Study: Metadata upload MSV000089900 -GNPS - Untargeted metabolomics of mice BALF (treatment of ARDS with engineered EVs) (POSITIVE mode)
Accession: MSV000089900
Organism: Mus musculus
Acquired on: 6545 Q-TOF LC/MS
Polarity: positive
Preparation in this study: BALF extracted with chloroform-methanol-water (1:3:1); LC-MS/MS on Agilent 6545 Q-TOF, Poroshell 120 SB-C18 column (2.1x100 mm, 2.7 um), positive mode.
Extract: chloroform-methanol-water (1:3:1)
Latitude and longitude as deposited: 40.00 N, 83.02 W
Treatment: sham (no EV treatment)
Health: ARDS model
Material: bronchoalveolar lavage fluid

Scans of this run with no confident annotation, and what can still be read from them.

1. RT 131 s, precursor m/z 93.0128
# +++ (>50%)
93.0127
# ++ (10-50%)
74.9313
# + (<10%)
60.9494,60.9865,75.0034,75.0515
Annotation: Reads as inorganic or metal-containing ion. (p = 0.80)

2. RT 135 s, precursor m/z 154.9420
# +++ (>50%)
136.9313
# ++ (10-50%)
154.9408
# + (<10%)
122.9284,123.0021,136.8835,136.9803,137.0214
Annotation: Reads as inorganic or metal-containing ion. (p = 0.80)

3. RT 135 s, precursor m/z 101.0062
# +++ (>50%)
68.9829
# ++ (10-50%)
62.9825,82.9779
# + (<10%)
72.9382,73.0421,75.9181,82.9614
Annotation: Reads as inorganic or metal-containing ion. (p = 0.65)

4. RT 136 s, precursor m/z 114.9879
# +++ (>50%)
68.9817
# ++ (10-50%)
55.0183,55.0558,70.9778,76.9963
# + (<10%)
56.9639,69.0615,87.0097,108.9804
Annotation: Reads as inorganic or metal-containing ion. (p = 0.80)

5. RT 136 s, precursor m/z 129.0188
# +++ (>50%)
111.0073 [C5H3O3+ loss of H2O],129.0193 [precursor]
# ++ (10-50%)
100.9326,100.9892
# + (<10%)
61.0273,111.0391
Annotation: Ion C5H5O4+, likely [M+H]+ of C5H4O4; structure open. (p = 0.87).
Structure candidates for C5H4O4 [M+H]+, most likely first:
- O=c1cc(O)occ1O (in silico) (0.15)
- 4,6-dihydroxypyran-2-one, O=c1cc(O)cc(O)o1 (0.07)
- something else (0.78)

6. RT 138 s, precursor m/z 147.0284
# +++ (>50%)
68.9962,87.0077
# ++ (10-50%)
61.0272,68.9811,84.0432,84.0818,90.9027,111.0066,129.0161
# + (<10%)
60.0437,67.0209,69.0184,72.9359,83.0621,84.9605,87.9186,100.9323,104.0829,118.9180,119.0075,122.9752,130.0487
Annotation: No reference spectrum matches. No formula scored well. Losses from the precursor: 2 H2O to 111.0066, C2H4O2 to 87.0077, C6H6 to 68.9811, C3H2O3 to 61.0272.

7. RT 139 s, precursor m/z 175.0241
# +++ (>50%)
68.9972 [C3HO2+],111.0083 [C5H3O3+ loss of CH2O2 + H2O],139.0036
# ++ (10-50%)
84.9596,100.9901,129.0174
# + (<10%)
56.9654,61.0301,67.0164,70.0626,72.0797,87.0063,87.0470,104.0710,115.0017,120.9544,142.9441
Annotation: Ion formula C6H7O6+; adduct and structure open. Likely class: Carboxylic acids and derivatives. A better scan would help confirm this. (p = 0.98).
Structure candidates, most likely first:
- Citric acid, O=C(O)CC(O)(CC(=O)O)C(=O)O as [M+H-H2O]+ (0.30)
- Aconitic acid, O=C(O)C=C(CC(=O)O)C(=O)O as [M+H]+ (0.10)
- 3,4-dihydroxyhexa-2,4-dienedioic acid, O=C(O)C=C(O)C(O)=CC(=O)O as [M+H]+ (0.04)
- something else (0.56)

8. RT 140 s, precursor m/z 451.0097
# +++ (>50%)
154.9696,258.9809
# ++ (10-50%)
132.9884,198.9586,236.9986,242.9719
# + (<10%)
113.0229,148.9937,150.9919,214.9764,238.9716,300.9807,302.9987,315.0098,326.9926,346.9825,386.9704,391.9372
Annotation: Reads as inorganic or metal-containing ion. (p = 0.80)

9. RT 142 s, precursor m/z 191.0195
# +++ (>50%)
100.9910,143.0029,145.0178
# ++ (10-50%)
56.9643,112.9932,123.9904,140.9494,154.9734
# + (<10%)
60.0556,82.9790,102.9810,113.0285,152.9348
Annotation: Ion C6H7O7+, likely [M+H]+ of C6H6O7; structure open. Some main peaks are unassigned, so the spectrum may be mixed.

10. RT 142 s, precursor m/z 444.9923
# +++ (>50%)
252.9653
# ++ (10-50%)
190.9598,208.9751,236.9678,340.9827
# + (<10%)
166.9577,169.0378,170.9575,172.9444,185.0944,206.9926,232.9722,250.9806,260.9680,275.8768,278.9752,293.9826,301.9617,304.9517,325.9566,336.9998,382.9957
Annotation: Reads as inorganic or metal-containing ion. (p = 0.65)

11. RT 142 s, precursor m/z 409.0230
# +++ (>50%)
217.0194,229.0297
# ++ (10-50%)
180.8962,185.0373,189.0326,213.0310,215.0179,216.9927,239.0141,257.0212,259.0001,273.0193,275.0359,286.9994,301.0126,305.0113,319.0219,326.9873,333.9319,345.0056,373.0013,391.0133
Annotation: Likely iron adduct ion: FeC16H17O9+. (p = 0.76)

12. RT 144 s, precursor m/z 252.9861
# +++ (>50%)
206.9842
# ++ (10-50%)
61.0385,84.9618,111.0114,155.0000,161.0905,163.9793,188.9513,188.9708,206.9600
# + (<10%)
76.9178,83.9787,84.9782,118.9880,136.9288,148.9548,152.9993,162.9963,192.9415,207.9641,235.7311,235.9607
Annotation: Reads as inorganic or metal-containing ion. (p = 0.65)

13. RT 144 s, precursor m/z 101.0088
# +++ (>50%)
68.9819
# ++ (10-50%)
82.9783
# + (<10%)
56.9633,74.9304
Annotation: Reads as inorganic or metal-containing ion. A better scan would help confirm this. (p = 0.78)

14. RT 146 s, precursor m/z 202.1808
# +++ (>50%)
102.0917 [C5H12NO+],202.1803 [precursor]
# ++ (10-50%)
62.0605 [C2H8NO+],88.0768 [C4H10NO+],123.1170 [C9H15+ loss of C2H9NO2]
# + (<10%)
70.0669,74.0619,81.0685,83.0871,85.0645 [C5H9O+],124.9566,126.9686,136.9825,144.1014,184.1052
Annotation: Tentatively 4-Hydroxy-1-(2-hydroxyethyl)-2,2,6,6-tetramethylpiperidine, CC1(C)CC(O)CC(C)(C)N1CCO (C11H23NO2, [M+H]+). Likely class: Piperidines. A better scan would help confirm this. (p = 0.68).
Structure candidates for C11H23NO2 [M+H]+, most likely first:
- 4-Hydroxy-1-(2-hydroxyethyl)-2,2,6,6-tetramethylpiperidine, CC1(C)CC(O)CC(C)(C)N1CCO (0.68)
- 1-(2-hydroxyethyl)-2,2,5,5-tetramethylpiperidin-4-ol, CC1(C)CN(CCO)C(C)(C)CC1O (0.06)
- 1-(2-hydroxyethyl)-2,2,5,6-tetramethylpiperidin-4-ol, CC1C(O)CC(C)(C)N(CCO)C1C (0.04)
- something else (0.22)

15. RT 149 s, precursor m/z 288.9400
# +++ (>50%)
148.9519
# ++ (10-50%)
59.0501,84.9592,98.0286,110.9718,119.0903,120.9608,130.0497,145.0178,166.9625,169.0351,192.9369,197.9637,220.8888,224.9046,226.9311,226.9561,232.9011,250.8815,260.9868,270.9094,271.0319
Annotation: Reads as inorganic or metal-containing ion. (p = 0.65)

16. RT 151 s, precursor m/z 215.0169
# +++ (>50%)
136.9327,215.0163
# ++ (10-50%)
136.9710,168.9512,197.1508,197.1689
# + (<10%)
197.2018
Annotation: Reads as inorganic or metal-containing ion. A better scan would help confirm this. (p = 0.78)

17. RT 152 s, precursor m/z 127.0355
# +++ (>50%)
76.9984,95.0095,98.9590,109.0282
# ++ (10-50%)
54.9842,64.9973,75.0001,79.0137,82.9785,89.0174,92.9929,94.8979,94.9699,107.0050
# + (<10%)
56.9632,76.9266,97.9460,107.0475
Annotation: Likely magnesium adduct ion: MgC3H7N2O2+. (p = 0.71)

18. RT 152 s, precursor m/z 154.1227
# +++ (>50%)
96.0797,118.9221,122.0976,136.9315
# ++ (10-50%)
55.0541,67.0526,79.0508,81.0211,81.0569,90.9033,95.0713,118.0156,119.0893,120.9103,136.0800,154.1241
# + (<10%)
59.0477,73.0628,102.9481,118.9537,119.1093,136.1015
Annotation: Ion formula C9H16NO+; adduct and structure open. A better scan would help confirm this.

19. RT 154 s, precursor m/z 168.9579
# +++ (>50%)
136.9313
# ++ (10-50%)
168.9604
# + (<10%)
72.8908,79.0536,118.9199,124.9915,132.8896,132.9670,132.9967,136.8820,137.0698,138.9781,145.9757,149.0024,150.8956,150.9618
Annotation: Reads as inorganic or metal-containing ion. (p = 0.80)

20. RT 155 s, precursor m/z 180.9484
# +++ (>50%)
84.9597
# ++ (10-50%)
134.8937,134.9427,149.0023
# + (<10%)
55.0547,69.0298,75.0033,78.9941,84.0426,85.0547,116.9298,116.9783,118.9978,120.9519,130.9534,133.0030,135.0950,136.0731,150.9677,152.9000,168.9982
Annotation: Reads as inorganic or metal-containing ion. (p = 0.80)

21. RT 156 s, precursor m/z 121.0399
# +++ (>50%)
84.9592,93.0445 [C5H5N2+ loss of CO],121.0414 [precursor]
# ++ (10-50%)
72.9859
# + (<10%)
61.0392,66.0354,70.9807,75.0011,88.9298,88.9541,88.9805,90.9889,92.8990,99.9715
Annotation: Ion formula C6H5N2O+; adduct and structure open. (p = 0.96).
Structure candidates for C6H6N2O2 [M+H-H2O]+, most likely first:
- Urocanic acid, O=C(O)C=Cc1cnc[nH]1 (0.30)
- something else (0.70)

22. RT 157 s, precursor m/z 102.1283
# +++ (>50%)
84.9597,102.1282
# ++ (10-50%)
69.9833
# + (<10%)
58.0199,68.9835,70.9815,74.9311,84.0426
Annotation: Ion formula probably C6H16N+. A better scan would help confirm this. Some main peaks are unassigned, so the spectrum may be mixed.
